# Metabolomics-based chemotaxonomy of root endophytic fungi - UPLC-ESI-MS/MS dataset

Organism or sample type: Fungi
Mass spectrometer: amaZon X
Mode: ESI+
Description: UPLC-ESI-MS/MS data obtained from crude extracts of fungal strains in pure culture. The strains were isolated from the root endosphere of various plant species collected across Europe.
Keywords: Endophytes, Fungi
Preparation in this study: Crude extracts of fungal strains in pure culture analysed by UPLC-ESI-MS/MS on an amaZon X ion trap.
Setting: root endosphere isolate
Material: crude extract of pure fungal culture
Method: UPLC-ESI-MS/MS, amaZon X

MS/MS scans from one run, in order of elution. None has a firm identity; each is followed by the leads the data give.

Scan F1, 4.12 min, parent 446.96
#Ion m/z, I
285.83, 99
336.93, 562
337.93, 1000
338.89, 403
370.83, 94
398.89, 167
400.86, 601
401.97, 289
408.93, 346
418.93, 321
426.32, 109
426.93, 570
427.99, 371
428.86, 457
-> Likely inorganic or metal-containing ion. Estimated probability 0.65.

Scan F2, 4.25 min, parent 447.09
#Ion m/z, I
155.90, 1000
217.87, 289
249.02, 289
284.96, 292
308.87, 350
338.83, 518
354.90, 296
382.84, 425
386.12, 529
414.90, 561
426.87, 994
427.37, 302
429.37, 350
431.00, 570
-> Likely inorganic or metal-containing ion. Estimated probability 0.65.

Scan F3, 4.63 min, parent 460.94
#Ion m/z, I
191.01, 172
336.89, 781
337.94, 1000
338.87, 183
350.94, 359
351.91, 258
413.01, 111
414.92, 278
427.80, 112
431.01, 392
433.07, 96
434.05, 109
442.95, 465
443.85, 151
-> Likely inorganic or metal-containing ion. Estimated probability 0.65.

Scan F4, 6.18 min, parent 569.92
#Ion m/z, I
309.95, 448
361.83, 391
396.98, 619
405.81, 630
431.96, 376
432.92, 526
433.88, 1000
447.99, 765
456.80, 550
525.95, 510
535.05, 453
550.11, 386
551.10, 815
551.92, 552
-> Likely inorganic or metal-containing ion. Estimated probability 0.65.

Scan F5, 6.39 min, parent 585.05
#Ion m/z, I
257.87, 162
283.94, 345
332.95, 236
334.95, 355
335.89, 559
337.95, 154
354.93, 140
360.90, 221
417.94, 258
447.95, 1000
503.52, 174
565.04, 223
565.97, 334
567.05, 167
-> Likely inorganic or metal-containing ion. Estimated probability 0.65.

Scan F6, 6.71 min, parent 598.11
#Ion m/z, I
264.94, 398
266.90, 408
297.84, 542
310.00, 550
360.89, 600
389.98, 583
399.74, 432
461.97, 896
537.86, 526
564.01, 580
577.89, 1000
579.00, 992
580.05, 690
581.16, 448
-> Likely inorganic or metal-containing ion. Estimated probability 0.65.

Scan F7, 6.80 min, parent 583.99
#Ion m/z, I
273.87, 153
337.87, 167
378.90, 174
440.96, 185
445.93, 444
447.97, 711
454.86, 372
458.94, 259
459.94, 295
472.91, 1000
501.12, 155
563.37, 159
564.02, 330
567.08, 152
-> Likely inorganic or metal-containing ion. Estimated probability 0.65.

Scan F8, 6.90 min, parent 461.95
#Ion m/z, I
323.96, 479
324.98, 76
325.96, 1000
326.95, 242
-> Likely inorganic or metal-containing ion. Estimated probability 0.65.

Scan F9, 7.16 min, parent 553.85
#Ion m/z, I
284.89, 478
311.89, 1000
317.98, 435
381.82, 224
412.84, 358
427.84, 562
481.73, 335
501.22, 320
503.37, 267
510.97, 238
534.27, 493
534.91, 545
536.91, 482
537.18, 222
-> Likely inorganic or metal-containing ion. Estimated probability 0.65.

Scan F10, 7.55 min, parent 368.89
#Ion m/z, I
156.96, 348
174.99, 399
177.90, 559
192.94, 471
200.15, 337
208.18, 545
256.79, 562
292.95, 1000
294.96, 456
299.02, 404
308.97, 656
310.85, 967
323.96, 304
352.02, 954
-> Likely inorganic or metal-containing ion. Estimated probability 0.65.

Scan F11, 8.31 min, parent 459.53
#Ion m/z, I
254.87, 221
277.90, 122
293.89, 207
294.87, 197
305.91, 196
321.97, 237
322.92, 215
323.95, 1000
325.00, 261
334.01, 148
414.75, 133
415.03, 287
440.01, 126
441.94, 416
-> Likely inorganic or metal-containing ion. Estimated probability 0.65.
